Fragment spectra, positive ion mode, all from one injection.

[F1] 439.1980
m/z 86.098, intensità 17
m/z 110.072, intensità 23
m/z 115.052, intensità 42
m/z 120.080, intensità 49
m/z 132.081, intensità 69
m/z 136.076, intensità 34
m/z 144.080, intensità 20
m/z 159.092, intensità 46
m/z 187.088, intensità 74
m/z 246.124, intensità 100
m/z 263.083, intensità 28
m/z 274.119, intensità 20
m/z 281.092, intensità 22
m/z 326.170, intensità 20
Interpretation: Tentatively NC(CO)C(=O)NC(Cc1c[nH]c2ccccc12)C(=O)NC(Cc1ccccc1)C(=O)O or a related isomer (C23H26N4O5, [M+H]+). Estimated probability 0.50. RT 246 s.
Peak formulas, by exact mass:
- 86.098: C5H12N+
- 110.072: C5H8N3+
- 120.080: C8H10N+
- 132.081: C9H10N+
- 136.076: C8H10NO+
- 159.092: C10H11N2+
- 187.088: C11H11N2O+
- 246.124: C13H16N3O2+
- 263.083: C16H11N2O2+
- 274.119: C14H16N3O3+
Candidates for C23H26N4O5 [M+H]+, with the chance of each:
- NC(CO)C(=O)NC(Cc1c[nH]c2ccccc12)C(=O)NC(Cc1ccccc1)C(=O)O, p=0.40
- NC(Cc1c[nH]c2ccccc12)C(=O)NC(CO)C(=O)NC(Cc1ccccc1)C(=O)O, p=0.06
- NC(Cc1ccccc1)C(=O)NC(Cc1c[nH]c2ccccc12)C(=O)NC(CO)C(=O)O, p=0.03
- none of these, p=0.51

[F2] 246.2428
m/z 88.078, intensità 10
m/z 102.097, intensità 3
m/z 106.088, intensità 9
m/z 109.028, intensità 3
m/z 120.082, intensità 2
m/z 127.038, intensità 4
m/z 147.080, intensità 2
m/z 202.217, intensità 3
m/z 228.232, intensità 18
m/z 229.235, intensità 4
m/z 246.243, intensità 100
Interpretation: The ion is C14H32NO2+. This scan alone may not settle the call. Estimated probability 0.98. RT 302 s.
Peak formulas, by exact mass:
- 202.217: C12H28NO+ loss of C2H4O
- 228.232: C14H30NO+ loss of H2O
- 246.243: C14H32NO2+ (precursor)

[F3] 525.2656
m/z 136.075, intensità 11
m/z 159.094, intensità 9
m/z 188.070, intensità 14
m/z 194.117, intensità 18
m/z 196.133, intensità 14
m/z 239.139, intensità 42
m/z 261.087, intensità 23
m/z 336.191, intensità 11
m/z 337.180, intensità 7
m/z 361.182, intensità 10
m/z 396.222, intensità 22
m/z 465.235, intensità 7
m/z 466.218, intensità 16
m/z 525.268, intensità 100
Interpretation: Formula: undetermined. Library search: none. RT 236 s.

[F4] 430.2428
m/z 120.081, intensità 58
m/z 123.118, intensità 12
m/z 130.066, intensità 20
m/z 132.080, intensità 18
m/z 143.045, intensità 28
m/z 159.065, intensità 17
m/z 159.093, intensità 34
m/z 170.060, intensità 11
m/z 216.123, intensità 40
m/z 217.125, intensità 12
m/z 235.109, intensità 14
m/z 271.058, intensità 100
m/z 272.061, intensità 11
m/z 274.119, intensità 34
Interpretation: The ion is C21H36NO8+. This scan alone may not settle the call. Much of the strong signal is not assigned to this ion. RT 235 s.

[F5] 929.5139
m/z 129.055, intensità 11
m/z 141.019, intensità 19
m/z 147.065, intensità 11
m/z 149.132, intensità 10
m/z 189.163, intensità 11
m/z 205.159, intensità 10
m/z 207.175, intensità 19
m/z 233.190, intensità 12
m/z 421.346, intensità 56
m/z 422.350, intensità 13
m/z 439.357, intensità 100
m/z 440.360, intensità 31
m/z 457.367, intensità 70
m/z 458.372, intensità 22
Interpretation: Ion C47H77O18+, likely [M+H]+ of C47H76O18; structure open. Estimated probability 0.99. RT 301 s.
Peak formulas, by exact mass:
- 129.055: C6H9O3+
- 141.019: C6H5O4+
- 147.065: C6H11O4+
- 149.132: C11H17+
- 189.163: C14H21+
- 205.159: C14H21O+
- 207.175: C14H23O+
- 439.357: C30H47O2+
- 457.367: C30H49O3+
Candidates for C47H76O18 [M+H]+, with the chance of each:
- CC1OC(OC2C(OC3C(OC4CCC5(C)C(CCC6(C)C5CC=C5C7CC(C)(CO)CC(O)C7(C)CCC56C)C4(C)CO)OC(C(=O)O)C(O)C3O)OCC(O)C2O)C(O)C(O)C1O, p=0.28
- CC1OC(OC2C(OC3C(OC4CCC5(C)C(CCC6(C)C5CC=C5C7CC(C)(C)C(O)C(O)C7(C)CCC56C)C4(C)CO)OC(C(=O)O)C(O)C3O)OCC(O)C2O)C(O)C(O)C1O, p=0.03
- none of these, p=0.69

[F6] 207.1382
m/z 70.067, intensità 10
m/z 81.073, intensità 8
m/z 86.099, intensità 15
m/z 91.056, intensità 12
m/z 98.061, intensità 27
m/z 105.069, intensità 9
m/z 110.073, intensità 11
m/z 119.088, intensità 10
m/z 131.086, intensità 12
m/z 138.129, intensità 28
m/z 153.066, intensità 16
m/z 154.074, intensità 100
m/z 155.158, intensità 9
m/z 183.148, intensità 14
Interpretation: By mass alone: 131.086 C10H11+. Formula: undetermined. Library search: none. RT 191 s.

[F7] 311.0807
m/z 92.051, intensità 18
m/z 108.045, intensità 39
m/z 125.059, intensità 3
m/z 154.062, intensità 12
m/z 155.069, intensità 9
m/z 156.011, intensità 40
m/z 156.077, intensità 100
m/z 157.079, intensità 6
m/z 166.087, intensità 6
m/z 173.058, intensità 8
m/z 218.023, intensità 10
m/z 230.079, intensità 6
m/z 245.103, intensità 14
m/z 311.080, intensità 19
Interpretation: Likely Sulfadimethoxine, COc1cc(NS(=O)(=O)c2ccc(N)cc2)nc(OC)n1 (C12H14N4O4S, [M+H]+). Estimated probability 0.79. RT 262 s.
Peak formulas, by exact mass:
- 92.051: C6H6N+ from *c1ccc(N)cc1
- 108.045: C6H6NO+
- 154.062: C6H8N3O2+ from *Nc1cc(OC)nc(OC)n1
- 156.011: C6H6NO2S+ from *S(=O)(=O)c1ccc(N)cc1
- 156.077: C6H10N3O2+ from *Nc1cc(OC)nc(OC)n1
- 166.087: C9H12NO2+
- 245.103: C12H13N4O2+ loss of H2O2S
- 311.080: C12H15N4O4S+ (precursor)
Candidates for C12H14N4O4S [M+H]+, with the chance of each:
- Sulfadimethoxine, COc1cc(NS(=O)(=O)c2ccc(N)cc2)nc(OC)n1, p=0.79
- sulphamoprine, COc1cc(OC)nc(NS(=O)(=O)c2ccc(N)cc2)n1, p=0.09
- Sulfadoxine, COc1ncnc(NS(=O)(=O)c2ccc(N)cc2)c1OC, p=0.05
- none of these, p=0.07

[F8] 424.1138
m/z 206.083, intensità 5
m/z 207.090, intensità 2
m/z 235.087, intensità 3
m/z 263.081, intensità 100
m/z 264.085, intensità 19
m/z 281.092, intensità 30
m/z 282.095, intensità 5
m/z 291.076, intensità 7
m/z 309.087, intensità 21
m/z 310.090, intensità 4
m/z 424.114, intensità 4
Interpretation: Ion C21H18N3O7+, likely [M+H]+ of C21H17N3O7; structure open. Estimated probability 0.85. RT 282 s.
Peak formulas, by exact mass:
- 263.081: C16H11N2O2+
- 281.092: C16H13N2O3+
- 291.076: C17H11N2O3+
- 309.087: C17H13N2O4+
- 424.114: C21H18N3O7+ (precursor)
Candidates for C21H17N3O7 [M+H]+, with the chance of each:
- O=C(O)CC(NC(=O)c1cc2c([nH]c3ccccc32)c(-c2ccc(CO)o2)n1)C(=O)O (in silico), p=0.17
- none of these, p=0.83

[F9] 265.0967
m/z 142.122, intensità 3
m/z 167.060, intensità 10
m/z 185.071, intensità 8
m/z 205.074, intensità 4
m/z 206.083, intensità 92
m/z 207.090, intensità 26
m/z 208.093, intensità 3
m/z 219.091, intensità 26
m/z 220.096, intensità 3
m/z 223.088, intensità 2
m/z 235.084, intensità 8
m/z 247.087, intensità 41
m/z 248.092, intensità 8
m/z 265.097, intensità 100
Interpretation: Ion formula probably C16H13N2O2+. The call may need more than this one scan. RT 236 s.

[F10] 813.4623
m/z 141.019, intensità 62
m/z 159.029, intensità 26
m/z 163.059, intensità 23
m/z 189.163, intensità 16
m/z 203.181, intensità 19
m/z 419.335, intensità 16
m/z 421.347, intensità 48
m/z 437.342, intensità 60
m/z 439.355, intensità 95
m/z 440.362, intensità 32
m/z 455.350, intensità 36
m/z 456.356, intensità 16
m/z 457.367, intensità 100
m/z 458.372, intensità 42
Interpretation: The ion is C42H69O15+. This scan alone may not settle the call. RT 315 s.

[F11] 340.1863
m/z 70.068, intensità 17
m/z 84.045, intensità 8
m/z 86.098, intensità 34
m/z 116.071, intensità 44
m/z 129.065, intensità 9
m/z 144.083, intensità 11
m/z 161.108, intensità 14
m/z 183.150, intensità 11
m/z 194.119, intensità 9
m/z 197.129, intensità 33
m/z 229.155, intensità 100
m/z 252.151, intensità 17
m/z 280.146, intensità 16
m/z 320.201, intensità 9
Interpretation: Ion C16H26N3O5+, likely [M+H]+ of C16H25N3O5; structure open. Estimated probability 0.78. RT 215 s.
Peak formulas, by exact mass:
- 84.045: C4H6NO+
- 86.098: C5H12N+
- 116.071: C5H10NO2+
- 161.108: C10H13N2+
- 183.150: C10H19N2O+
- 194.119: C11H16NO2+
- 197.129: C10H17N2O2+
- 229.155: C11H21N2O3+
Candidates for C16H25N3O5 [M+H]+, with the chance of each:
- CCC(C)C(NC(=O)C1CCC(=O)N1)C(=O)N1CCCC1C(=O)O, p=0.06
- CC(C)CC(NC(=O)C1CCC(=O)N1)C(=O)N1CCCC1C(=O)O, p=0.05
- none of these, p=0.89

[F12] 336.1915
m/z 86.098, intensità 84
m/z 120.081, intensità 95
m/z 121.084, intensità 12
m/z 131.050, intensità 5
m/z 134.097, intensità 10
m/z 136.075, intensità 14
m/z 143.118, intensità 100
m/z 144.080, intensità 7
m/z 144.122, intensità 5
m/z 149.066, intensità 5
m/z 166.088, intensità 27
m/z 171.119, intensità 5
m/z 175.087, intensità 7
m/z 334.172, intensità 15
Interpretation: Tentatively Gly-Leu-Phe, CC(C)CC(NC(=O)CN)C(=O)NC(Cc1ccccc1)C(=O)O or a related isomer (C17H25N3O4, [M+H]+). This scan alone may not settle the call. Estimated probability 0.52. RT 230 s.
Peak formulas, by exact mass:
- 120.081: C8H10N+
- 131.050: C9H7O+
- 134.097: C9H12N+
- 136.075: C8H10NO+
- 143.118: C7H15N2O+
- 144.080: C10H10N+
- 175.087: C10H11N2O+
Candidates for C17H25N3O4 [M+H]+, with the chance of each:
- Gly-Leu-Phe, CC(C)CC(NC(=O)CN)C(=O)NC(Cc1ccccc1)C(=O)O, p=0.18
- Leu-Gly-Phe, CC(C)CC(N)C(=O)NCC(=O)NC(Cc1ccccc1)C(=O)O, p=0.05
- Gly-Ile-Phe, CCC(C)C(NC(=O)CN)C(=O)NC(Cc1ccccc1)C(=O)O, p=0.05
- Gly-Phe-Leu, CC(C)CC(NC(=O)C(Cc1ccccc1)NC(=O)CN)C(=O)O, p=0.03
- none of these, p=0.69

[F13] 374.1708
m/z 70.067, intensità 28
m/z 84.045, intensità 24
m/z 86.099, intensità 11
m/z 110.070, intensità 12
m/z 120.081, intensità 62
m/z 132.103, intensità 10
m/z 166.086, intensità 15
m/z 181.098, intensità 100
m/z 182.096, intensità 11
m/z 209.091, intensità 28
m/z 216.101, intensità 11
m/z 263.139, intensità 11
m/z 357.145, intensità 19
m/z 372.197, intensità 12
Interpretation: Ion C19H24N3O5+, likely [M+H]+ of C19H23N3O5; structure open. Estimated probability 0.77. RT 221 s.
Peak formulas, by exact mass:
- 84.045: C4H6NO+
- 120.081: C8H10N+
- 132.103: C6H14NO2+
- 166.086: C9H12NO2+
- 181.098: C9H13N2O2+
- 182.096: C13H12N+
- 263.139: C14H19N2O3+
- 357.145: C19H21N2O5+ loss of NH3

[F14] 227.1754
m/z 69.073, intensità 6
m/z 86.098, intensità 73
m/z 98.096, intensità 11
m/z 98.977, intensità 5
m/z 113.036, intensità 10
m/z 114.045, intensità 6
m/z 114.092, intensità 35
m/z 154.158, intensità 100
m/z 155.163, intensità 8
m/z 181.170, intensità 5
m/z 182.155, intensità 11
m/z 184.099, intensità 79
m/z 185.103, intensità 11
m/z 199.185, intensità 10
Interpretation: The ion is C12H23N2O2+. This scan alone may not settle the call. Much of the strong signal is not assigned to this ion. RT 257 s.

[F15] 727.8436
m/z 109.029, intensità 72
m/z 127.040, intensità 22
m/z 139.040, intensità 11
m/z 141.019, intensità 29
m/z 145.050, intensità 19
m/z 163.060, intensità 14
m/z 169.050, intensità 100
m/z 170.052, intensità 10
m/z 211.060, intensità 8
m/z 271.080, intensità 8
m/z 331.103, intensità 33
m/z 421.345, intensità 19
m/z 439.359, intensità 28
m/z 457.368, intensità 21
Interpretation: By mass alone: 141.019 C6H5O4+, 127.040 C6H7O3+, 109.029 C6H5O2+. Formula: undetermined. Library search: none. RT 323 s.

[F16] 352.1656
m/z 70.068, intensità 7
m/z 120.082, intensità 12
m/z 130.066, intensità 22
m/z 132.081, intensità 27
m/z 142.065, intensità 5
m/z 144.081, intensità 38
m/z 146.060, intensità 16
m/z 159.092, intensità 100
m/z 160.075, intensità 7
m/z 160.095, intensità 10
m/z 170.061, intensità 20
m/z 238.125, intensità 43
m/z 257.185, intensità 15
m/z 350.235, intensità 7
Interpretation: [M+H]+ of C20H21N3O3; probably Trp-Phe, NC(Cc1c[nH]c2ccccc12)C(=O)NC(Cc1ccccc1)C(=O)O or a near isomer. Estimated probability 0.83. RT 237 s.
Peak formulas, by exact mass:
- 120.082: C8H10N+
- 130.066: C9H8N+
- 132.081: C9H10N+
- 142.065: C10H8N+
- 144.081: C10H10N+
- 146.060: C9H8NO+
- 159.092: C10H11N2+
- 170.061: C11H8NO+
Candidates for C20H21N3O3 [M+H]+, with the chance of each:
- Trp-Phe, NC(Cc1c[nH]c2ccccc12)C(=O)NC(Cc1ccccc1)C(=O)O, p=0.83
- H-phe-trp-oh, NC(Cc1ccccc1)C(=O)NC(Cc1c[nH]c2ccccc12)C(=O)O, p=0.03
- none of these, p=0.14

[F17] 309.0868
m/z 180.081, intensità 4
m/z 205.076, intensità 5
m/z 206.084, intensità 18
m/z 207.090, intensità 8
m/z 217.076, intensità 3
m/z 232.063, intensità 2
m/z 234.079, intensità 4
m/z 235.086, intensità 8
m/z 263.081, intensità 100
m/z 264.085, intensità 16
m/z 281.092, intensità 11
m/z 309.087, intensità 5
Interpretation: Likely Flazin, O=C(O)c1cc2c([nH]c3ccccc32)c(-c2ccc(CO)o2)n1 (C17H12N2O4, [M+H]+). Estimated probability 0.81. RT 273 s.
Peak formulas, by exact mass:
- 205.076: C14H9N2+
- 206.084: C14H10N2+•
- 263.081: C16H11N2O2+ loss of CH2O2
- 309.087: C17H13N2O4+ (precursor)
Candidates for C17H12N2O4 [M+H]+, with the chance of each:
- Flazin, O=C(O)c1cc2c([nH]c3ccccc32)c(-c2ccc(CO)o2)n1, p=0.81
- none of these, p=0.19

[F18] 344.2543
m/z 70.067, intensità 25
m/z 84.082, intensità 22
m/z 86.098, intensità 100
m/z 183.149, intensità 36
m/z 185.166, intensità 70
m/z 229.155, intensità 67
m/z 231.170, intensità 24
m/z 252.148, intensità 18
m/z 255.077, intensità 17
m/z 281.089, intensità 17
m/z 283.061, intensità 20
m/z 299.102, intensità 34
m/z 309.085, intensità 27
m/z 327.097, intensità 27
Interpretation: The ion is C17H34N3O4+. RT 220 s.

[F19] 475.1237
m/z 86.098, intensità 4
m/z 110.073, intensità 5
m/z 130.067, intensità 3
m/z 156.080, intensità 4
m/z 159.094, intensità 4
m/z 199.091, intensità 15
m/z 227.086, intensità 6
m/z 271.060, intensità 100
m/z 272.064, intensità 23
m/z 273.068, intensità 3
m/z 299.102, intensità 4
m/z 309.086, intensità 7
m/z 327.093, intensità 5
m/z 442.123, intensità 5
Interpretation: Ion C23H23O11+, likely [M+H]+ of C23H22O11; structure open. RT 260 s.

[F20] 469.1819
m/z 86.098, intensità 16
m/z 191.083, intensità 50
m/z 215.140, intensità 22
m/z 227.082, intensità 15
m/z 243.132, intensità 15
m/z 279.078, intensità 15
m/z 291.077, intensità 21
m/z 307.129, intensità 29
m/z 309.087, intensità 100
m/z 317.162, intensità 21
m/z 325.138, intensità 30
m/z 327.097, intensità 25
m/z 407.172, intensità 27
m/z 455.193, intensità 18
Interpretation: Ion formula probably C21H29N2O10+. This scan alone may not settle the call. RT 228 s.

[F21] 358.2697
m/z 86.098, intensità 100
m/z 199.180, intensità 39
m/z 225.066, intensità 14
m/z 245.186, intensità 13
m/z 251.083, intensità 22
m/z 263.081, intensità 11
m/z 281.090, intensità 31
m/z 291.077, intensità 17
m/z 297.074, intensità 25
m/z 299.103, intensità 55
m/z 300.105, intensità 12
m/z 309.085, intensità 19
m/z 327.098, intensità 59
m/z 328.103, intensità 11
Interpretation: The ion is C18H36N3O4+. This scan alone may not settle the call. Much of the strong signal is not assigned to this ion. RT 232 s.

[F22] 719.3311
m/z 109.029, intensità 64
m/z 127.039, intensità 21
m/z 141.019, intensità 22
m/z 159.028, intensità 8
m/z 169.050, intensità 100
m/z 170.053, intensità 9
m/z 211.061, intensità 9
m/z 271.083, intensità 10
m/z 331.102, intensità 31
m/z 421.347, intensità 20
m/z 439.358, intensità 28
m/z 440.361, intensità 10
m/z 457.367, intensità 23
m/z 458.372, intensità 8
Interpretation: By mass alone: 141.019 C6H5O4+, 127.039 C6H7O3+. Formula: undetermined. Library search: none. RT 324 s.

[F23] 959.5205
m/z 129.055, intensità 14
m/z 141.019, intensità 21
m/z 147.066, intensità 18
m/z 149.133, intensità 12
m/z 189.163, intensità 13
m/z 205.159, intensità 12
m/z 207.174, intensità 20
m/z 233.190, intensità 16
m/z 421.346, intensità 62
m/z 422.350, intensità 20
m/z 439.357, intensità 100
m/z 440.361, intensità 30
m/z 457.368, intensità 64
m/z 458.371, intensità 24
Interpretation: The ion is C48H79O19+. RT 297 s.

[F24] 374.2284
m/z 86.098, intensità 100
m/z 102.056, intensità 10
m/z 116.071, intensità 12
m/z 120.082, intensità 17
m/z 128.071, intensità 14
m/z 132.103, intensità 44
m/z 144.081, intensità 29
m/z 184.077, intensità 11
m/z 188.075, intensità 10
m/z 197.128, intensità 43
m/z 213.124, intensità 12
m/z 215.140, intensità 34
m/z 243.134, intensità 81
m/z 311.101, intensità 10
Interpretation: Ion C17H32N3O6+, likely [M+H]+ of C17H31N3O6; structure open. Estimated probability 0.77. RT 215 s.
Peak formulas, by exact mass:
- 116.071: C5H10NO2+
- 120.082: C8H10N+
- 128.071: C6H10NO2+
- 132.103: C6H14NO2+
- 144.081: C10H10N+
- 213.124: C10H17N2O3+
- 215.140: C10H19N2O3+
- 243.134: C11H19N2O4+
Candidates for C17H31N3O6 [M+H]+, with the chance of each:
- Ile-Glu-Ile, CCC(C)C(N)C(=O)NC(CCC(=O)O)C(=O)NC(C(=O)O)C(C)CC, p=0.16
- Glu-Ile-Leu, CCC(C)C(NC(=O)C(N)CCC(=O)O)C(=O)NC(CC(C)C)C(=O)O, p=0.07
- Ile-Glu-Leu, CCC(C)C(N)C(=O)NC(CCC(=O)O)C(=O)NC(CC(C)C)C(=O)O, p=0.07
- Leu-Glu-Ile, CCC(C)C(NC(=O)C(CCC(=O)O)NC(=O)C(N)CC(C)C)C(=O)O, p=0.06
- none of these, p=0.64

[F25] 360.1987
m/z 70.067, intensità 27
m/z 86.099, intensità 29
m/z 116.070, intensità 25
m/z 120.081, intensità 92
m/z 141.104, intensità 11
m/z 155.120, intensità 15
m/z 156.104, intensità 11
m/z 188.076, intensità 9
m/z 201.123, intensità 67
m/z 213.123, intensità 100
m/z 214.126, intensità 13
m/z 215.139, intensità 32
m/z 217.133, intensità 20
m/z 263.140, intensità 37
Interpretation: By mass alone: 120.081 C8H10N+, 116.070 C5H10NO2+. Commonly read as 120.081 (phenylalanine immonium), though other structures fit. Formula: undetermined. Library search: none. RT 212 s.

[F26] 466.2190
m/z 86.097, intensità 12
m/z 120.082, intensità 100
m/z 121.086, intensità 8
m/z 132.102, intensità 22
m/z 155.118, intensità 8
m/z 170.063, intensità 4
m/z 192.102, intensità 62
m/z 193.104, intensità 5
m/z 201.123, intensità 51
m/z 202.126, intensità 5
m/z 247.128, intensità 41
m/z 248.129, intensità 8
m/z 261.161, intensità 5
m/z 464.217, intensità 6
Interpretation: Ion formula probably C22H32N3O8+. Estimated probability 0.67. RT 265 s.
Peak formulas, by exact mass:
- 86.097: C5H12N+
- 120.082: C8H10N+
- 132.102: C6H14NO2+
- 155.118: C8H15N2O+
- 192.102: C11H14NO2+
- 201.123: C9H17N2O3+
- 248.129: C14H18NO3+
- 261.161: C15H21N2O2+
Candidates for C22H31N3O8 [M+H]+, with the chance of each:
- CC(C)CC(NC(=O)C(CC(=O)O)NC(=O)C(Cc1ccccc1)NC(=O)C(C)O)C(=O)O (in silico), p=0.11
- CC(C)CC(NC(=O)C(Cc1ccccc1)NC(=O)C(C)O)C(=O)NC(CC(=O)O)C(=O)O (in silico), p=0.03
- none of these, p=0.86

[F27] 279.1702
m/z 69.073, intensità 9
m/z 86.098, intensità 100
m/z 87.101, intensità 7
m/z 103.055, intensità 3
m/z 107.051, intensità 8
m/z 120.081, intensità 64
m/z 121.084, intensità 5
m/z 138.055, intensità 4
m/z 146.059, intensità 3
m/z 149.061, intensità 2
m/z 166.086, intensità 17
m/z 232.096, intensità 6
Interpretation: Ion formula probably C15H23N2O3+. This scan alone may not settle the call. Much of the strong signal is not assigned to this ion. RT 197 s.

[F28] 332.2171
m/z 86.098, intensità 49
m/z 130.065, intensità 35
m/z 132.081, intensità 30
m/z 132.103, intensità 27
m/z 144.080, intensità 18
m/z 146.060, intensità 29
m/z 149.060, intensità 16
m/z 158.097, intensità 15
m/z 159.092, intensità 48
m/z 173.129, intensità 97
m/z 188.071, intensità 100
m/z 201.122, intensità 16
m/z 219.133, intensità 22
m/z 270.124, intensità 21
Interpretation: Ion C15H30N3O5+, likely [M+H]+ of C15H29N3O5; structure open. This scan alone may not settle the call. Estimated probability 0.87. RT 212 s.
Peak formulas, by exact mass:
- 86.098: C5H12N+
- 130.065: C9H8N+
- 132.081: C9H10N+
- 132.103: C6H14NO2+
- 146.060: C9H8NO+
- 149.060: C9H9O2+
- 158.097: C11H12N+
- 159.092: C10H11N2+
- 173.129: C8H17N2O2+
Candidates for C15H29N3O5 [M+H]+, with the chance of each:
- Ile-Ser-Ile, CCC(C)C(N)C(=O)NC(CO)C(=O)NC(C(=O)O)C(C)CC, p=0.09
- Leu-Ser-Leu, CC(C)CC(N)C(=O)NC(CO)C(=O)NC(CC(C)C)C(=O)O, p=0.05
- Ile-Ser-Leu, CCC(C)C(N)C(=O)NC(CO)C(=O)NC(CC(C)C)C(=O)O, p=0.04
- Leu-Ser-Ile, CCC(C)C(NC(=O)C(CO)NC(=O)C(N)CC(C)C)C(=O)O, p=0.03
- none of these, p=0.79

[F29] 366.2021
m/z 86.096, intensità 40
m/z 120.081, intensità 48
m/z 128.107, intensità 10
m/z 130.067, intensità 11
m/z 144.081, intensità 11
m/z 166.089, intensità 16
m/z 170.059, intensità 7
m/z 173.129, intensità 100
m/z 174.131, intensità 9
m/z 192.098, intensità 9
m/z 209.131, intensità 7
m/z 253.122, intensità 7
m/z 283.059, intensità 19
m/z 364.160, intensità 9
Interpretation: Ion C18H28N3O5+, likely [M+H]+ of C18H27N3O5; structure open. Estimated probability 0.80. RT 228 s.
Peak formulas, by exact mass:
- 86.096: C5H12N+
- 120.081: C8H10N+
- 128.107: C7H14NO+
- 144.081: C10H10N+
- 173.129: C8H17N2O2+
- 192.098: C6H14N3O4+
Candidates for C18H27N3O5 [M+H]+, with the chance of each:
- Leu-Ser-Phe, CC(C)CC(N)C(=O)NC(CO)C(=O)NC(Cc1ccccc1)C(=O)O, p=0.15
- Ser-Ile-Phe, CCC(C)C(NC(=O)C(N)CO)C(=O)NC(Cc1ccccc1)C(=O)O, p=0.12
- Ser-Leu-Phe, CC(C)CC(NC(=O)C(N)CO)C(=O)NC(Cc1ccccc1)C(=O)O, p=0.11
- Ile-Ser-Phe, CCC(C)C(N)C(=O)NC(CO)C(=O)NC(Cc1ccccc1)C(=O)O, p=0.08
- Thr-Val-Phe, CC(C)C(NC(=O)C(N)C(C)O)C(=O)NC(Cc1ccccc1)C(=O)O, p=0.08
- none of these, p=0.46

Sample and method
Source given for the study: food metagenome
Mass spectrometer: maXis
Study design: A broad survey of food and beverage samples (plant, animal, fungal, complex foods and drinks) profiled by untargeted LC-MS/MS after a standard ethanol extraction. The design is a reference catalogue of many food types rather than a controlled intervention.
Sample metadata: extract: ethanol-water (19:1); method: C18 reverse phase UHPLC, ESI positive, Bruker maXis impact HD; setting: solid material, frozen; material: Miso_fermented_soybean_paste; food category: food_source_plant
Study: GFOP - Food - Beverage - Data set 1
MassIVE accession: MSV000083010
